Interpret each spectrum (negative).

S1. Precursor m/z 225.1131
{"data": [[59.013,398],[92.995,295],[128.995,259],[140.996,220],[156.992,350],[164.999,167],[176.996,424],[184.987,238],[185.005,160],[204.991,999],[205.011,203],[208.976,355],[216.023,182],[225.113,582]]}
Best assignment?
Tentative composition C12H17O4-. Some main peaks are unassigned, so the spectrum may be mixed. The spectrum may be mixed. It comes off at 5.7 min. Collision energy 40.

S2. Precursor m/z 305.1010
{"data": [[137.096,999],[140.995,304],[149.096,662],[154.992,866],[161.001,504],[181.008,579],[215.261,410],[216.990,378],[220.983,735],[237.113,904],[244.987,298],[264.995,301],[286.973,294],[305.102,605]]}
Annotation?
No confident match or formula. The spectrum may be mixed. It comes off at 5.7 min. Collision energy 40.

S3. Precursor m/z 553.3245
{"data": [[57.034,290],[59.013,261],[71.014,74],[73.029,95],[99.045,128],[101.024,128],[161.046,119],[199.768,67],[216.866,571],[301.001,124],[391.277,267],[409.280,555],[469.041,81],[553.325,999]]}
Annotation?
Unassigned. It comes off at 5.7 min. Collision energy 40.

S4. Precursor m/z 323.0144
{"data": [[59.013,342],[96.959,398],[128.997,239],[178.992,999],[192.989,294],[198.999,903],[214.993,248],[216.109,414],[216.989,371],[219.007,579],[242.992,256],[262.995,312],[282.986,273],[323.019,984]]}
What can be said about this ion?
No confident match or formula. The spectrum may be mixed. It comes off at 5.7 min. Collision energy 40.

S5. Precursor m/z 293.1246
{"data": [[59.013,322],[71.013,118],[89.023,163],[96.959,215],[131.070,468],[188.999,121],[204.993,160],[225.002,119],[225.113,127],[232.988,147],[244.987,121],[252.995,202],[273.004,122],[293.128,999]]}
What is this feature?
Precursor loses C6H10O5 to 131.070. The spectrum may be mixed. It comes off at 5.7 min. Collision energy 40.

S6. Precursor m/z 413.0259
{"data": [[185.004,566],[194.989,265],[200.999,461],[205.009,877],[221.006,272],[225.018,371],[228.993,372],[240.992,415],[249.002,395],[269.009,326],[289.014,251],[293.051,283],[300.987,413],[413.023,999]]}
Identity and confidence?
Ranked ion formulas (unconfirmed): C10H15N4O10P2- 0.20. The spectrum may be mixed. It comes off at 5.7 min. Collision energy 40.

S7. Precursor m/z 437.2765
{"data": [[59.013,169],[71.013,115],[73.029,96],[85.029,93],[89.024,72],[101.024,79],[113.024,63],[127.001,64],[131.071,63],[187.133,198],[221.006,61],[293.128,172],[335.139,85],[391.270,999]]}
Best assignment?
Ranked ion formulas (unconfirmed): C22H37N4O5- 0.63. Assuming C22H37N4O5-: fragments: 391.270 C21H35N4O3-, 187.133 C10H19O3-, 131.071 C6H11O3-, 113.024 C5H5O3-, 101.024 C4H5O3-, 89.024 C3H5O3-, 85.029 C4H5O2-, 73.029 C3H5O2-, 71.013 C3H3O2-, 59.013 C2H3O2-. The spectrum may be mixed. It comes off at 5.7 min. Collision energy 40.

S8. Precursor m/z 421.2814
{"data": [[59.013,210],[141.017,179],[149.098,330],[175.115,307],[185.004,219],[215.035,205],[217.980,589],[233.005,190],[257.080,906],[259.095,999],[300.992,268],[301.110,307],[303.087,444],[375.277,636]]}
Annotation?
Tentative composition C21H41O8-. This ion alone may not settle the call. The spectrum may be mixed. It comes off at 5.7 min. Collision energy 40.

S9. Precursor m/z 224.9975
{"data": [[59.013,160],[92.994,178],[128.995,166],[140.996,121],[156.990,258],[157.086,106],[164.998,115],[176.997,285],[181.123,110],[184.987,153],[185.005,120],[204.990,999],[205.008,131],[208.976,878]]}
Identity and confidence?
Precursor loses HF to 204.990. The spectrum may be mixed. It comes off at 5.7 min. Collision energy 40.

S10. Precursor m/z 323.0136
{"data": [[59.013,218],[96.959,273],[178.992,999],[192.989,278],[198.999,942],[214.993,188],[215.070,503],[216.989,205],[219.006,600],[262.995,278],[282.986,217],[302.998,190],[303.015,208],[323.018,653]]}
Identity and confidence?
No confident match or formula. The spectrum may be mixed. It comes off at 5.7 min. Collision energy 40.

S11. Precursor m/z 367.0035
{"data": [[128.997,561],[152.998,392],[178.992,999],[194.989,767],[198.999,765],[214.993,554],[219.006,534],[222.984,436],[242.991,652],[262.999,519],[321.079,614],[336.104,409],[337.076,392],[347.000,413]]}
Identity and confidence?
Not annotated. The spectrum may be mixed. It comes off at 5.7 min. Collision energy 40.

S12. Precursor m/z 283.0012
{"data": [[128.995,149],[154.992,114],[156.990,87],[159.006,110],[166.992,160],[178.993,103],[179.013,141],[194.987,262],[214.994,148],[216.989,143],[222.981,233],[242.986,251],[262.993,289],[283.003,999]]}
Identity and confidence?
Precursor loses HF to 262.993. The spectrum may be mixed. It comes off at 5.7 min. Collision energy 40.

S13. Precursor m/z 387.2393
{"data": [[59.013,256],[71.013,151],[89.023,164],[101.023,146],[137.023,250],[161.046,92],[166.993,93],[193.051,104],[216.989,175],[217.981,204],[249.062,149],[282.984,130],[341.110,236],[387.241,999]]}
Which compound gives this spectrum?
Unknown. The spectrum may be mixed. It comes off at 5.7 min. Collision energy 40.

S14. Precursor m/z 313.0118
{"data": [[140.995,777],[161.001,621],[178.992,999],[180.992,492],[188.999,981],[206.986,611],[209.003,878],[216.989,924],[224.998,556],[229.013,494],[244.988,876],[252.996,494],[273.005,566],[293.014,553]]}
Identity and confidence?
Reads as metal adduct ion. Estimated probability 0.51. The spectrum may be mixed. It comes off at 5.7 min. Collision energy 40.

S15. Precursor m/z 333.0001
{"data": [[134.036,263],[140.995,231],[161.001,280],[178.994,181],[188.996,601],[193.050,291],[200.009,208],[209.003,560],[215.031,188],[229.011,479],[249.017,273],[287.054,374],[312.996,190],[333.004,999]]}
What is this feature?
Unknown. The spectrum may be mixed. It comes off at 5.7 min. Collision energy 40.

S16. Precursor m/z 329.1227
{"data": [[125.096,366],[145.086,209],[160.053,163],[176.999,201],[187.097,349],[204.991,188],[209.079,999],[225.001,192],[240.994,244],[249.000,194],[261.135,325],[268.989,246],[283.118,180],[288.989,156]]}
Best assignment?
Tentative composition C13H22NaO8-. This ion alone may not settle the call. The spectrum may be mixed. It comes off at 5.7 min. Collision energy 40.

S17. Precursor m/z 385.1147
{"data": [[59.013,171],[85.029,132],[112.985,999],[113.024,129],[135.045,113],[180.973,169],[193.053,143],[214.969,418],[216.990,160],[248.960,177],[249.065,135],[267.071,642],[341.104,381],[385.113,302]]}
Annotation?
Tentative composition C17H21O10-. A better scan would help confirm this. Some main peaks are unassigned, so the spectrum may be mixed. The spectrum may be mixed. It comes off at 5.7 min. Collision energy 40.

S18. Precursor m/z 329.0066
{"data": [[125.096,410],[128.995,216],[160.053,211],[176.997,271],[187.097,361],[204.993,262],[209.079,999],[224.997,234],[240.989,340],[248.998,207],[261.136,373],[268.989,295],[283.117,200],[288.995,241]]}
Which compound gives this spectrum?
No confident match or formula. The spectrum may be mixed. It comes off at 5.7 min. Collision energy 40.

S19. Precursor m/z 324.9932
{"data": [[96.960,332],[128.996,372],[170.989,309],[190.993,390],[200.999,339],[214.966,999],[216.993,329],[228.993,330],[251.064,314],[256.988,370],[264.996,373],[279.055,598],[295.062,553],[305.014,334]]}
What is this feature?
Reads as metal adduct ion. Estimated probability 0.51. The spectrum may be mixed. It comes off at 5.7 min. Collision energy 40.

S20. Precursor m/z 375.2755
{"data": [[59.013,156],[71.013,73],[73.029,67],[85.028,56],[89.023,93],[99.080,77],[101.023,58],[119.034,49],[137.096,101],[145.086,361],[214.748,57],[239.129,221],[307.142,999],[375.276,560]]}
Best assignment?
Unknown. The spectrum may be mixed. It comes off at 5.7 min. Collision energy 40.

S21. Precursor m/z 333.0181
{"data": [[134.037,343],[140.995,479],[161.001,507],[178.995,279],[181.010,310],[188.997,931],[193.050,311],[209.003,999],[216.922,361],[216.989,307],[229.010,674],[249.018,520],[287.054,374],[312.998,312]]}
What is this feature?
Likely cobalt adduct ion: CoC7H18N2O7S-. Estimated probability 0.62. The spectrum may be mixed. It comes off at 5.7 min. Collision energy 40.

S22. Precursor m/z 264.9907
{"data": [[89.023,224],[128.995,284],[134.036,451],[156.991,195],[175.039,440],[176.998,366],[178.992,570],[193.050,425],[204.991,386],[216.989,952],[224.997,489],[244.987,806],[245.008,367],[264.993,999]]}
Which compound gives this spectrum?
Unknown. The spectrum may be mixed. It comes off at 5.7 min. Collision energy 40.

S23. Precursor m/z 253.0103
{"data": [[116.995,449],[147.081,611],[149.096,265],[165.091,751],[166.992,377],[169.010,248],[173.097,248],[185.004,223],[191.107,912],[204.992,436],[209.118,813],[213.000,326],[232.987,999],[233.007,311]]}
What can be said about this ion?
Unknown. The spectrum may be mixed. It comes off at 5.7 min. Collision energy 40.

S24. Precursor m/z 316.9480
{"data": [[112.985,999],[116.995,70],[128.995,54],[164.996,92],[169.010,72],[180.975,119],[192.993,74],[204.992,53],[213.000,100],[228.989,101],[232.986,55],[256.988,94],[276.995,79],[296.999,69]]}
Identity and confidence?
Likely salt cluster ion: C5HO6F6Na2-. A better scan would help confirm this. Estimated probability 0.84. The spectrum may be mixed. It comes off at 5.7 min. Collision energy 40.

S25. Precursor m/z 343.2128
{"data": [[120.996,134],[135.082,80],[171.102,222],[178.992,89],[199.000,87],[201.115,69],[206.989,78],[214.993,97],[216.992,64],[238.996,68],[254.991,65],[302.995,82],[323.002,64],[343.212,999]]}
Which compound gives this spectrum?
Tentative composition C18H31O6-. The spectrum may be mixed. It comes off at 5.7 min. Collision energy 40.

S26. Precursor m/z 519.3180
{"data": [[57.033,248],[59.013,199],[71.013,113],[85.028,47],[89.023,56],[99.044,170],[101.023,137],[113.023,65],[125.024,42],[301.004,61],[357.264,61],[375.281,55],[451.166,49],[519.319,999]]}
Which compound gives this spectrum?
Precursor loses C6H10O5 to 357.264. It comes off at 5.7 min. Collision energy 40.

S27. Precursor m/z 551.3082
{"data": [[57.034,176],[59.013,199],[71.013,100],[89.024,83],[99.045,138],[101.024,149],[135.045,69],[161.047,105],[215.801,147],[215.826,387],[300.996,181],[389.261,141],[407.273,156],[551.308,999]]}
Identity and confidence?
Unassigned. It comes off at 5.7 min. Collision energy 40.

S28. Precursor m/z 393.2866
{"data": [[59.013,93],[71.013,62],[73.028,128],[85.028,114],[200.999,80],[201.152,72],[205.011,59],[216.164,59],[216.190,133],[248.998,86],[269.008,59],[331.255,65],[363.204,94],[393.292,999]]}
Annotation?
Unassigned. The spectrum may be mixed. It comes off at 5.7 min. Collision energy 40.

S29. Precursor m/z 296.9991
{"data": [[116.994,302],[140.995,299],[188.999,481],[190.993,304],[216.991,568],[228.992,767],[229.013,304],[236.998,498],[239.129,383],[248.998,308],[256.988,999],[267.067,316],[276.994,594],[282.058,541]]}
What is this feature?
Unassigned. The spectrum may be mixed. It comes off at 5.7 min. Collision energy 40.

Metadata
Species: Triticum aestivum
Mass spectrometer: Thermo Q Exactive HF-X Orbitrap
Study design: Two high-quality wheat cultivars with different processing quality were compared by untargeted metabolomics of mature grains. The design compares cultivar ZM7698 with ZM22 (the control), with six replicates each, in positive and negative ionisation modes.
Extract: 80% methanol
Method: negative polarity, C18
Material: grain
Strain: Zhengmai 7698
This injection: cultivar: ZM7698
Title: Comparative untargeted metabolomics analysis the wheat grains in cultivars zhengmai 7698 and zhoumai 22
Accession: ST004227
